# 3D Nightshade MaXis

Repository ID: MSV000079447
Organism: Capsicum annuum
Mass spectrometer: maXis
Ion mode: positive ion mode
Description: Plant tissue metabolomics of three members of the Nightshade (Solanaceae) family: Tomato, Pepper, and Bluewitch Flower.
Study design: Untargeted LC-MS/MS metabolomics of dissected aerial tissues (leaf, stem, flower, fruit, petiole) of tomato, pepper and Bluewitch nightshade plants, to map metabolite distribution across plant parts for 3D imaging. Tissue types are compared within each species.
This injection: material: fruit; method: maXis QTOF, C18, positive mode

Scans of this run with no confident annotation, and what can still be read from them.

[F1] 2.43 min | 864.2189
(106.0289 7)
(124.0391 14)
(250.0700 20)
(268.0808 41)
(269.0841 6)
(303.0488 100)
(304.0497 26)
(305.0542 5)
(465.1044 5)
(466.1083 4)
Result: Peaks explained: 303.0488 C15H11O7+, 268.0808 C12H14NO6+, 250.0700 C12H12NO5+, 124.0391 C6H6NO2+. Ion C38H42NO22+, likely [M+H]+ of C38H41NO22; structure open. Class: Flavonoids. Confidence 0.83.
Ranked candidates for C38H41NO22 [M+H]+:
O=C(OCC1OC(Oc2cc(-c3oc4cc(O)cc(O)c4c(=O)c3OC3OC(CO)C(O)C(O)C3OC3OCC(O)C(O)C3O)ccc2O)C(O)C(O)C1O)c1cccnc1 0.30
other 0.70

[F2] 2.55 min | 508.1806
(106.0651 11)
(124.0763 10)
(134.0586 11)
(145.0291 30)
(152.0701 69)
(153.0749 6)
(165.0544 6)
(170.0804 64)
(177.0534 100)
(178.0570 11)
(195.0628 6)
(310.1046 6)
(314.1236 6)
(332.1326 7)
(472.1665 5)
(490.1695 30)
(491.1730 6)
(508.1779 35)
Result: Main product ions: 170.0804 C8H12NO3+, 152.0701 C8H10NO2+. Ion C24H30NO11+, likely [M+H]+ of C24H29NO11; structure open. Confidence 0.96.
Ranked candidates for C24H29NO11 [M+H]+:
COc1cc(C=CC(=O)OCC2OC(OCc3cnc(C)c(O)c3CO)C(O)C(O)C2O)ccc1O (in silico) 0.17
other 0.83

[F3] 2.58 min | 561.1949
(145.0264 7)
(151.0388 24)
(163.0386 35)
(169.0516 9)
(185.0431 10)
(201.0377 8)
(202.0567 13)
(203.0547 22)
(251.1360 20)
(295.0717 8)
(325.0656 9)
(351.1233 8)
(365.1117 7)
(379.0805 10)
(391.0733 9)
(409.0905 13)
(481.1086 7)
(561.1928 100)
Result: Composition C26H34NaO12+; not identified further. This scan alone may not settle the call.
